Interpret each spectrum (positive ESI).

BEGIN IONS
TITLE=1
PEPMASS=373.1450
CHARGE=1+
111.061 8
127.034 17
183.061 85 C7H12NaO4+
213.073 217
214.073 22
269.098 322 C11H18NaO6+
270.102 37
271.102 7
299.108 18 C12H20NaO7+ (loss of C3H6O2)
373.147 999 C15H26NaO9+ (precursor)
END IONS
Best ion formula, uncertain: C15H26NaO9+. Eluted at 70 s.
Candidates for C15H26O9 [M+Na]+, with the chance of each: CC(O)CC(=O)OC(C)CC(=O)OC(C)CC(=O)OCC(O)CO (0.08) | 2,3-bis(3-hydroxybutanoyloxy)propyl 3-hydroxybutanoate, CC(O)CC(=O)OCC(COC(=O)CC(C)O)OC(=O)CC(C)O (0.05) | other (0.87)

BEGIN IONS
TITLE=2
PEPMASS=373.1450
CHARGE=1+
70.036 6
127.041 9
183.063 91
213.071 196 C8H14NaO5+
214.076 24
269.098 225 C11H18NaO6+
270.106 27
373.145 999 C15H26NaO9+ (precursor)
END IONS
Best ion formula, uncertain: C15H26NaO9+. Eluted at 71 s.
Candidates for C15H26O9 [M+Na]+, with the chance of each: CC(O)CC(=O)OC(C)CC(=O)OC(C)CC(=O)OCC(O)CO (0.08) | 2,3-bis(3-hydroxybutanoyloxy)propyl 3-hydroxybutanoate, CC(O)CC(=O)OCC(COC(=O)CC(C)O)OC(=O)CC(C)O (0.05) | other (0.87)

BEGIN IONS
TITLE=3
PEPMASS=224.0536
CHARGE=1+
60.043 187 C2H6NO+
123.047 27
137.022 270 C7H5O3+ (loss of C3H5NO2)
138.025 18
150.053 56 C8H8NO2+ (loss of C2H2O3)
168.156 23
178.050 69 C9H8NO3+ (loss of CH2O2)
180.061 31
196.059 173 C9H10NO4+ (loss of CO)
224.054 999 C10H10NO5+ (precursor)
END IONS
Likely formula C10H9NO5 ([M+H]+, ion C10H10NO5+). Eluted at 71 s.
Candidates, with the chance of each: N-(2,3-Dihydroxybenzoyl)-serine, O=C(NC(CO)C(=O)O)c1cccc(O)c1O as [M+H-H2O]+ (0.17) | O=C(O)C1COC(c2cccc(O)c2O)=N1 as [M+H]+ (in silico) (0.06) | other (0.77)

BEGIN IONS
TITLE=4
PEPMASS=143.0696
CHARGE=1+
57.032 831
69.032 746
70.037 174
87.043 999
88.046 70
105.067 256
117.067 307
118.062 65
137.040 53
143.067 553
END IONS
Tentative formulas, best first: C7H11O3+ (score 0.60, explains 58%). Assuming C7H11O3+: fragment formulas: 87.043 C4H7O2+, 69.032 C4H5O+, 57.032 C3H5O+. Eluted at 72 s.

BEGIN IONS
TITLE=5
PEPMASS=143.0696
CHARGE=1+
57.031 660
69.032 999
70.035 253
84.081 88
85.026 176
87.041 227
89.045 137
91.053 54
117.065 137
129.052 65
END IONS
The ion is C7H11O3+. This scan alone may not settle the call. Some main peaks are unassigned, so the spectrum may be mixed. Eluted at 72 s.

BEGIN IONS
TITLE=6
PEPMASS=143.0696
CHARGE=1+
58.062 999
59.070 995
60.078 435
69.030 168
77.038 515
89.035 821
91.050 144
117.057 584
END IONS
Best ion formula, uncertain: C7H11O3+. Some main peaks are unassigned, so the spectrum may be mixed. Eluted at 72 s.

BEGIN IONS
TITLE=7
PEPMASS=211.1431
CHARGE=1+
70.065 999 C4H8N+
71.065 101
71.086 116 C5H11+
72.042 175
86.092 147
98.057 236
138.125 101
154.074 74
183.141 95
211.143 357 C11H19N2O2+ (precursor)
END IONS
[M+H]+ of C11H18N2O2; a weak lead is Cyclo(proline-leucine), CC(C)CC1NC(=O)C2CCCN2C1=O or something close to it. Likely class: Carboxylic acids and derivatives. Eluted at 74 s.
Candidates for C11H18N2O2 [M+H]+, with the chance of each: Cyclo(proline-leucine), CC(C)CC1NC(=O)C2CCCN2C1=O (0.56) | other (0.44)

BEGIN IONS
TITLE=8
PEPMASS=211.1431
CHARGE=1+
55.017 72 C3H3O+
56.963 143
70.064 999 C4H8N+
72.044 241 C3H6NO+
72.078 81
98.066 63
110.054 88
130.066 30
139.135 91
END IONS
[M+H]+ of C11H18N2O2; a weak lead is Cyclo(proline-leucine), CC(C)CC1NC(=O)C2CCCN2C1=O or something close to it. Likely class: Carboxylic acids and derivatives. Eluted at 74 s.
Candidates for C11H18N2O2 [M+H]+, with the chance of each: Cyclo(proline-leucine), CC(C)CC1NC(=O)C2CCCN2C1=O (0.56) | other (0.44)

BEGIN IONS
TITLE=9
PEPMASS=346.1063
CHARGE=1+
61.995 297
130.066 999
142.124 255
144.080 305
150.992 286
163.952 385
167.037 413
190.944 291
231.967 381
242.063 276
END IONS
Low-mass fragments fit 144.080 C10H10N+, 130.066 C9H8N+. Commonly read as 130.066 (indole methylene), though other structures fit. Eluted at 76 s.

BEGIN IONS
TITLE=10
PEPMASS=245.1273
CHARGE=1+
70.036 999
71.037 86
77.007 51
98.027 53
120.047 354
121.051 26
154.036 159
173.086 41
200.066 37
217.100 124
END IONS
Best ion formula, uncertain: C14H17N2O2+. This scan alone may not settle the call. Eluted at 77 s.

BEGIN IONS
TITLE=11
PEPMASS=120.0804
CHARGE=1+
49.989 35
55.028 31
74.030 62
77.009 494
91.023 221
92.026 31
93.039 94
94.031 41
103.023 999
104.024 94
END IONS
Best ion formula, uncertain: C8H10N+. Some main peaks are unassigned, so the spectrum may be mixed. Eluted at 77 s.

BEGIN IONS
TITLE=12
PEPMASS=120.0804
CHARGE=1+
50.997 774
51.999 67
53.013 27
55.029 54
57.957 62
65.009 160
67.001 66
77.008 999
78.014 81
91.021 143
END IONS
Best ion formula, uncertain: C8H10N+. This scan alone may not settle the call. Some main peaks are unassigned, so the spectrum may be mixed. Eluted at 77 s.

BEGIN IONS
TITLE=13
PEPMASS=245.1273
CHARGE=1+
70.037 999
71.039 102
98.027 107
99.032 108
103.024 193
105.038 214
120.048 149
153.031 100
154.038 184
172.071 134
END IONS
Best ion formula, uncertain: C14H17N2O2+. This scan alone may not settle the call. Some main peaks are unassigned, so the spectrum may be mixed. Eluted at 78 s.

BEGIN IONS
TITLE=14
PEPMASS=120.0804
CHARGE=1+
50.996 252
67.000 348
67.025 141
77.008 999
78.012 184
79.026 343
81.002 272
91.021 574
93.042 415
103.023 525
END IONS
Best ion formula, uncertain: C8H10N+. Some main peaks are unassigned, so the spectrum may be mixed. Eluted at 78 s.

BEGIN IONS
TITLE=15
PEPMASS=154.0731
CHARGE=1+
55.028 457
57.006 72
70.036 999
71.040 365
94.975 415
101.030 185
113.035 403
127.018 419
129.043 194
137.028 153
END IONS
Best ion formula, uncertain: C5H8N5O+. This scan alone may not settle the call. Eluted at 78 s.

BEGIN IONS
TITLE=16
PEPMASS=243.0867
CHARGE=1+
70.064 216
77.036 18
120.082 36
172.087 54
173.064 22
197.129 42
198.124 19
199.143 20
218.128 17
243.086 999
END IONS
The ion is C12H11N4O2+. This scan alone may not settle the call. Eluted at 79 s.

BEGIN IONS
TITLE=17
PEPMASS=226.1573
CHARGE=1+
70.066 173 C4H8N+
86.058 144
86.095 110 C5H12N+
91.054 999 C7H7+
91.097 83
92.056 210
100.049 109
134.094 209
171.069 78
181.101 72 C14H13+ (loss of C2H7N)
END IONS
Best ion formula, uncertain: C16H20N+. Eluted at 80 s.

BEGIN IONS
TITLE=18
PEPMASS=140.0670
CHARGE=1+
52.998 100 CH2NaO+ (loss of C4H9NO)
57.034 76 C3H5O+ (loss of C2H6NNaO)
69.033 999 C4H5O+ (loss of CH6NNaO)
69.069 57 C5H9+ (loss of H2NNaO2)
74.096 50
87.045 340 C4H7O2+ (loss of CH4NNa)
96.078 532 C4H11NNa+ (loss of CO2)
112.078 81
122.099 61
140.068 880 C5H11NNaO2+ (precursor)
END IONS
Best ion formula, uncertain: C5H11NNaO2+. This scan alone may not settle the call. Eluted at 81 s.

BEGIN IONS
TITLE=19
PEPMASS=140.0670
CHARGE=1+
53.037 181
54.008 398
67.041 139
69.033 999 C4H5O+ (loss of CH6NNaO)
79.055 165
84.043 183
84.079 140
115.053 150
117.054 144
128.065 222
END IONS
Best ion formula, uncertain: C5H11NNaO2+. This scan alone may not settle the call. Eluted at 81 s.

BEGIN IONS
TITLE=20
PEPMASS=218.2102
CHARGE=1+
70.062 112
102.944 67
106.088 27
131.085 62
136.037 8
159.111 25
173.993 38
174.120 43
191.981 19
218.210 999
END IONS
The ion is C12H28NO2+. This scan alone may not settle the call. Eluted at 82 s.

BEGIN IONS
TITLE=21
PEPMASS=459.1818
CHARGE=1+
69.030 212 C2H6NaO+
183.058 999
195.064 775
213.069 869 C17H9+
269.098 820
270.094 310
299.115 251
300.109 529
355.138 676
459.185 213 C19H32NaO11+ (precursor)
END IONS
Likely formula C19H32O11 ([M+Na]+, ion C19H32NaO11+). Likely class: Carboxylic acids and derivatives. This scan alone may not settle the call. Eluted at 84 s.
Candidates for C19H32O11 [M+Na]+, with the chance of each: CC(O)CC(=O)OC(C)CC(=O)OC(C)CC(=O)OC(C)CC(=O)OCC(O)CO (0.35) | other (0.65)

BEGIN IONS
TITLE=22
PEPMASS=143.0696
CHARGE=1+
63.022 53 C5H3+ (loss of C2H8O3)
69.032 999 C4H5O+ (loss of C3H6O2)
90.037 487
91.051 143
115.050 222
END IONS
Likely formula C7H10O3 ([M+H]+, ion C7H11O3+). Eluted at 84 s.
Candidates for C7H10O3 [M+H]+, with the chance of each: Glycidyl methacrylate, C=C(C)C(=O)OCC1CO1 (0.27) | other (0.73)

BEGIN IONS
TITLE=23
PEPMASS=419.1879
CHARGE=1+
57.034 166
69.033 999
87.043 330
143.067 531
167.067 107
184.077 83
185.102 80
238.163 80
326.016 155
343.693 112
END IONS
Low-mass fragments fit 87.043 C4H7O2+, 57.034 C3H5O+. Eluted at 84 s.

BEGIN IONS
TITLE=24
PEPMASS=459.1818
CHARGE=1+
183.064 35 C9H11O4+
195.059 39
269.100 107
270.098 36
271.099 13
299.111 84
355.134 199 C15H24NaO8+
357.143 14
416.164 16
459.183 999 C19H32NaO11+ (precursor)
END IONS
[M+Na]+ of C19H32O11; a weak lead is CC(O)CC(=O)OC(C)CC(=O)OC(C)CC(=O)OC(C)CC(=O)OCC(O)CO or something close to it. Likely class: Carboxylic acids and derivatives. Eluted at 85 s.
Candidates for C19H32O11 [M+Na]+, with the chance of each: CC(O)CC(=O)OC(C)CC(=O)OC(C)CC(=O)OC(C)CC(=O)OCC(O)CO (0.39) | other (0.61)

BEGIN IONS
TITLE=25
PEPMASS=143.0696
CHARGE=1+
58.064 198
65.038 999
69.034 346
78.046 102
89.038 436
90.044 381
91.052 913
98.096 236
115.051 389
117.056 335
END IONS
Likely formula C7H10O3 ([M+H]+, ion C7H11O3+). Some main peaks are unassigned, so the spectrum may be mixed. Eluted at 85 s.

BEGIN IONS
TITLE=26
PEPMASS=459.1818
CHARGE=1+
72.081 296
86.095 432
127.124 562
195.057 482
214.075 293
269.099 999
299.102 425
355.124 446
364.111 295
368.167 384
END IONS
Low-mass fragments fit 127.124 C7H15N2+, 86.095 C5H12N+, 72.081 C4H10N+. Commonly read as 86.095 (leucine or isoleucine immonium), though other structures fit. Eluted at 86 s.

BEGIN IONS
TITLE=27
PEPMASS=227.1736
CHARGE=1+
56.049 442 C3H6N+
69.069 588 C5H9+
70.064 999 C4H8N+
72.044 669 C3H6NO+
75.025 339
86.095 616 C5H12N+
87.098 475
95.057 581
115.053 376 C9H7+
130.073 380
END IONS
Best ion formula, uncertain: C12H23N2O2+. Eluted at 87 s.
Candidates for C12H22N2O2 [M+H]+, with the chance of each: Cyclo-(Leu-Ile), CCC(C)C1N=C(O)C(CC(C)C)N=C1O (0.15) | 1,8-diazacyclotetradeca-7,14-diene-7,14-diol, OC1=NCCCCCC(O)=NCCCCC1 (0.10) | CC(C1CC1)N(C)C(=O)COC1(C)CNC1 (0.03) | other (0.72)

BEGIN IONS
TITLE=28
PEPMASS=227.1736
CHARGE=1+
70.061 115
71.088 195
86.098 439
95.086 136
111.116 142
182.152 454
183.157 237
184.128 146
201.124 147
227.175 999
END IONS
Best ion formula, uncertain: C12H23N2O2+. Eluted at 88 s.

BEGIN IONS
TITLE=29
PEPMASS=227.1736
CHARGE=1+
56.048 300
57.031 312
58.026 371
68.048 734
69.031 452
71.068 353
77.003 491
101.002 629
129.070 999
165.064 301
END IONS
Best ion formula, uncertain: C12H23N2O2+. This scan alone may not settle the call. Some main peaks are unassigned, so the spectrum may be mixed. Eluted at 88 s.

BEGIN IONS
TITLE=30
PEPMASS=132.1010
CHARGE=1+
51.022 117 C4H3+ (loss of C2H11NO2)
58.065 999 C3H8N+ (loss of C3H6O2)
59.069 141
65.024 86
65.037 96
66.046 163
73.026 103
77.036 211
91.055 298
119.088 105
END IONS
Likely formula C6H13NO2 ([M+H]+, ion C6H14NO2+). This scan alone may not settle the call. Eluted at 92 s.

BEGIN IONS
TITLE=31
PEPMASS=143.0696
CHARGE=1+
55.019 439
57.033 999 C3H5O+ (loss of C4H6O2)
69.032 964 C4H5O+ (piece *C(=O)C(=C)C)
77.039 251 C6H5+ (loss of CH6O3)
80.998 94 C4HO2+ (loss of C3H10O)
87.022 76
89.036 166
101.037 35
102.047 138
115.055 243
END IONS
[M+H]+ of C7H10O3, probably Glycidyl methacrylate, C=C(C)C(=O)OCC1CO1. Eluted at 93 s.
Candidates for C7H10O3 [M+H]+, with the chance of each: Glycidyl methacrylate, C=C(C)C(=O)OCC1CO1 (0.75) | other (0.25)

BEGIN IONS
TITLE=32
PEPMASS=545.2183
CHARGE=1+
195.062 583 C8H12NaO4+
204.045 164
213.071 283
269.099 999
270.099 410
281.103 278 C14H17O6+
299.109 736
355.132 563 C15H24NaO8+
356.157 205
441.167 200 C19H30NaO10+
END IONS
Likely formula C23H38O13 ([M+Na]+, ion C23H38NaO13+). Likely class: Carboxylic acids and derivatives. This scan alone may not settle the call. Eluted at 95 s.

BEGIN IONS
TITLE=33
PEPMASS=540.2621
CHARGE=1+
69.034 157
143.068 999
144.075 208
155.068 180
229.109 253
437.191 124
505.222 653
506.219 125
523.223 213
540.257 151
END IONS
The ion is C23H42NO13+. This ion alone may not settle the call. Eluted at 95 s.

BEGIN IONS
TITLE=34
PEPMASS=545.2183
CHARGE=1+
213.070 19 C17H9+
269.094 44
270.104 22
299.105 66
299.136 24
355.135 116
385.167 23
441.168 31 C19H30NaO10+
442.178 22
545.217 999 C23H38NaO13+ (precursor)
END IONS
Best ion formula, uncertain: C23H38NaO13+. Eluted at 96 s.

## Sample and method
Species: Antarctic bacteria
Mass spectrometer: Agilent QTOF
Treatment: sodium nitroprusside (SNP)
Medium: CGA
Title: Genomic and metabolomic analysis of Antarctic bacteria revealed culture and elicitation conditions for the production of antimicrobial compounds
Keywords: Metabolome, Antarctic, Bacteria
